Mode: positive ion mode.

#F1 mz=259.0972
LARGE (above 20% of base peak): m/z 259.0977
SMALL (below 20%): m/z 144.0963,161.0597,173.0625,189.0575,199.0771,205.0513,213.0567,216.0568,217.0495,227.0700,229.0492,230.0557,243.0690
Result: The ion is C15H15O4+. This scan alone may not settle the call. Elutes at 0.3 min.
Fragment ions: 259.0977 = C15H15O4+ (precursor); 229.0492 = C13H9O4+ loss of C2H6; 227.0700 = C14H11O3+ loss of CH4O; 217.0495 = C12H9O4+ loss of C3H6; 161.0597 = C10H9O2+ loss of C5H6O2
Ranked candidates for C15H14O4 [M+H]+: 5-Methoxyseselin, COc1cc2c(c3oc(=O)ccc13)C=CC(C)(C)O2, p=0.07; Alloxanthoxyletin, COc1cc2oc(=O)ccc2c2c1C=CC(C)(C)O2, p=0.05; none of these, p=0.88

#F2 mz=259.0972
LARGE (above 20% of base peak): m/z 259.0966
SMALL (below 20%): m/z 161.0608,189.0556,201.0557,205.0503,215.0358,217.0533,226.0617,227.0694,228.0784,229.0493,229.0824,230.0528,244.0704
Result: Ion C15H15O4+, likely [M+H]+ of C15H14O4; structure open. Elutes at 0.4 min.
Fragment ions: 259.0966 = C15H15O4+ (precursor); 229.0493 = C13H9O4+ loss of C2H6; 227.0694 = C14H11O3+ loss of CH4O; 205.0503 = C11H9O4+ loss of C4H6; 201.0557 = C12H9O3+ loss of C3H6O; 189.0556 = C11H9O3+ loss of C4H6O; 161.0608 = C10H9O2+ loss of C5H6O2
Ranked candidates for C15H14O4 [M+H]+: Xanthoxyletin, COc1c2c(cc3oc(=O)ccc13)OC(C)(C)C=C2, p=0.24; 5-Methoxyseselin, COc1cc2c(c3oc(=O)ccc13)C=CC(C)(C)O2, p=0.07; none of these, p=0.69

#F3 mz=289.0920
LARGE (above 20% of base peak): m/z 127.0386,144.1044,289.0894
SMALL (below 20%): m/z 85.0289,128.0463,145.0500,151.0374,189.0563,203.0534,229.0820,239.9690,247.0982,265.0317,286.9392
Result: Best ion formula, uncertain: C12H17O8+. Elutes at 0.4 min.
Fragment ions: 289.0894 = C12H17O8+ (precursor); 203.0534 = C8H11O6+ loss of C4H6O2; 151.0374 = C8H7O3+ loss of C4H10O5; 145.0500 = C6H9O4+ loss of C6H8O4; 127.0386 = C6H7O3+ loss of C6H10O5; 85.0289 = C4H5O2+

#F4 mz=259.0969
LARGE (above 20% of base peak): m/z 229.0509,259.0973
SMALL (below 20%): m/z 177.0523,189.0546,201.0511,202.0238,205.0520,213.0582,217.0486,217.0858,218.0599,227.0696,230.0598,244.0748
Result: The ion is C15H15O4+. This scan alone may not settle the call. Elutes at 0.4 min.
Fragment ions: 259.0973 = C15H15O4+ (precursor); 229.0509 = C13H9O4+ loss of C2H6; 227.0696 = C14H11O3+ loss of CH4O; 217.0858 = C13H13O3+ loss of C2H2O; 217.0486 = C12H9O4+ loss of C3H6; 189.0546 = C11H9O3+ loss of C4H6O
Ranked candidates for C15H14O4 [M+H]+: 5-Methoxyseselin, COc1cc2c(c3oc(=O)ccc13)C=CC(C)(C)O2, p=0.09; Alloxanthoxyletin, COc1cc2oc(=O)ccc2c2c1C=CC(C)(C)O2, p=0.04; none of these, p=0.87

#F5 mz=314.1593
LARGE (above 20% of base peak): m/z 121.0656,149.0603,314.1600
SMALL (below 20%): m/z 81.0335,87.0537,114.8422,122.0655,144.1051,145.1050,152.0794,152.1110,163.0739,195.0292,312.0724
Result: Best ion formula, uncertain: C15H24NO6+. This scan alone may not settle the call. Elutes at 0.4 min.
Fragment ions: 314.1600 = C15H24NO6+ (precursor); 163.0739 = C10H11O2+ loss of C5H13NO4; 149.0603 = C9H9O2+ loss of C6H15NO4; 121.0656 = C8H9O+ loss of C7H15NO5; 81.0335 = C5H5O+

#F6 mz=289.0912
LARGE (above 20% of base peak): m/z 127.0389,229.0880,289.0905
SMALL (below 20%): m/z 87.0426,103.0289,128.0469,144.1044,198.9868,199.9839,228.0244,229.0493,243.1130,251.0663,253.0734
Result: Best ion formula, uncertain: C12H17O8+. Elutes at 0.4 min.
Fragment ions: 289.0905 = C12H17O8+ (precursor); 127.0389 = C6H7O3+ loss of C6H10O5

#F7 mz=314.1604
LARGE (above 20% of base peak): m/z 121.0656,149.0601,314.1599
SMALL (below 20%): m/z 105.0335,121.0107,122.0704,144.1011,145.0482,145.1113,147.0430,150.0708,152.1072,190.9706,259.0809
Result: The ion is C15H24NO6+. This scan alone may not settle the call. Elutes at 0.4 min.
Fragment ions: 314.1599 = C15H24NO6+ (precursor); 152.1072 = C9H14NO+ loss of C6H10O5; 149.0601 = C9H9O2+ loss of C6H15NO4; 145.0482 = C6H9O4+ loss of C9H15NO2; 121.0656 = C8H9O+ loss of C7H15NO5

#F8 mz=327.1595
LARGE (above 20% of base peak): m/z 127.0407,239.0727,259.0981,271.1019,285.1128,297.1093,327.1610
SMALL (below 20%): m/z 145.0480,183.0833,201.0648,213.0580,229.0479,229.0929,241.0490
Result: Ion C20H23O4+, likely [M+H]+ of C20H22O4; structure open. Elutes at 0.4 min.

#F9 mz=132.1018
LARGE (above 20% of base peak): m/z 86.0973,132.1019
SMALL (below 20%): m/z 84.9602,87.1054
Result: [M+H]+ of C6H13NO2; a weak lead is Leucine, CC(C)CC(N)C(=O)O or something close to it. Elutes at 0.4 min.
Fragment ions: 132.1019 = C6H14NO2+ (precursor); 86.0973 = C5H12N+ loss of CH2O2
Ranked candidates for C6H13NO2 [M+H]+: Leucine, CC(C)CC(N)C(=O)O, p=0.60; Isoleucine, CCC(C)C(N)C(=O)O, p=0.07; none of these, p=0.33

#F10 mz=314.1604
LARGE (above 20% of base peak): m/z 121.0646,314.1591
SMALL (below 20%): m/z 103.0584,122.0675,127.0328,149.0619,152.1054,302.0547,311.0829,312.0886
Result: The ion is C15H24NO6+. This scan alone may not settle the call. Elutes at 0.4 min.
Fragment ions: 314.1591 = C15H24NO6+ (precursor); 152.1054 = C9H14NO+ loss of C6H10O5; 121.0646 = C8H9O+ loss of C7H15NO5

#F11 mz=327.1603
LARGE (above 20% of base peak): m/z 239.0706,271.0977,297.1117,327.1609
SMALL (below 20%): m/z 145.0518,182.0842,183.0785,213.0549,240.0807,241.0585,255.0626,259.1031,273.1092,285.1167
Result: The ion is C20H23O4+. This scan alone may not settle the call. Elutes at 0.4 min.

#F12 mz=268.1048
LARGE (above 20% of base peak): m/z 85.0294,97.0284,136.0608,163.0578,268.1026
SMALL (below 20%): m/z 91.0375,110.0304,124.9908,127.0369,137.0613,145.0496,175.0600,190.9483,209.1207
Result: [M+H]+ of C10H13N5O4; a weak lead is Adenosine, Nc1ncnc2c1ncn2C1OC(CO)C(O)C1O or something close to it. Likely class: Purine nucleosides. Elutes at 0.4 min.
Fragment ions: 268.1026 = C10H14N5O4+ (precursor); 175.0600 = C8H7N4O+ loss of C2H7NO3; 97.0284 = C5H5O2+ loss of C5H9N5O2; 85.0294 = C4H5O2+ loss of C6H9N5O2
Ranked candidates for C10H13N5O4 [M+H]+: Adenosine, Nc1ncnc2c1ncn2C1OC(CO)C(O)C1O, p=0.21; none of these, p=0.79

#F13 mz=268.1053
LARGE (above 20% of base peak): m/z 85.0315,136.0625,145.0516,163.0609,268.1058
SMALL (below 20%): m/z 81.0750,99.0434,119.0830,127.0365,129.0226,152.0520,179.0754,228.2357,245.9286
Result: Ion C10H14N5O4+, likely [M+H]+ of C10H13N5O4; structure open. This scan alone may not settle the call. Elutes at 0.4 min.
Fragment ions: 268.1058 = C10H14N5O4+ (precursor); 163.0609 = C7H7N4O+ loss of C3H7NO3; 145.0516 = C7H5N4+ loss of C3H9NO4; 136.0625 = C5H6N5+ loss of C5H8O4; 99.0434 = C5H7O2+ loss of C5H7N5O2
Ranked candidates for C10H13N5O4 [M+H]+: Adenosine, Nc1ncnc2c1ncn2C1OC(CO)C(O)C1O, p=0.14; 2-(hydroxymethyl)-5-(2-imino-1H-purin-9-yl)oxolane-3,4-diol, N=c1nc2c(c[nH]1)ncn2C1OC(CO)C(O)C1O, p=0.05; 2-(6-aminopurin-9-yl)-5-(hydroxymethyl)oxolane-2,3-diol, Nc1ncnc2c1ncn2C1(O)OC(CO)CC1O, p=0.03; none of these, p=0.78

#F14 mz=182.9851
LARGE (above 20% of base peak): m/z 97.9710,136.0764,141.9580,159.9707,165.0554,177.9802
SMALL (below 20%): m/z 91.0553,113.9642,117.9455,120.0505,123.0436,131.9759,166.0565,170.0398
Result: Likely inorganic or metal-containing ion. Elutes at 0.5 min.

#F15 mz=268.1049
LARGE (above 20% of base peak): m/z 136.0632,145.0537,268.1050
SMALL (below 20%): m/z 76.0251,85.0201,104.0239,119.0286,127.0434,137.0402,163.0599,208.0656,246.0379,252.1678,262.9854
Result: Ion C10H14N5O4+, likely [M+H]+ of C10H13N5O4; structure open. This scan alone may not settle the call. Elutes at 0.5 min.
Fragment ions: 268.1050 = C10H14N5O4+ (precursor); 163.0599 = C7H7N4O+ loss of C3H7NO3
Ranked candidates for C10H13N5O4 [M+H]+: Adenosine, Nc1ncnc2c1ncn2C1OC(CO)C(O)C1O, p=0.14; 2-(hydroxymethyl)-5-(2-imino-1H-purin-9-yl)oxolane-3,4-diol, N=c1nc2c(c[nH]1)ncn2C1OC(CO)C(O)C1O, p=0.05; 2-(6-aminopurin-9-yl)-5-(hydroxymethyl)oxolane-2,3-diol, Nc1ncnc2c1ncn2C1(O)OC(CO)CC1O, p=0.03; none of these, p=0.78

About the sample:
Species: Citrus sinensis
Instrument: maXis 4G
Preparation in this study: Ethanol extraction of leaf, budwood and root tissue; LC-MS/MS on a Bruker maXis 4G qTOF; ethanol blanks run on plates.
Genotype: rootstock Swingle
Strain: Valencia scion
Health: Sick
Disease rating: 4.5
Setting: orchard grove
Extract: ethanol
Material: Budwood
Study: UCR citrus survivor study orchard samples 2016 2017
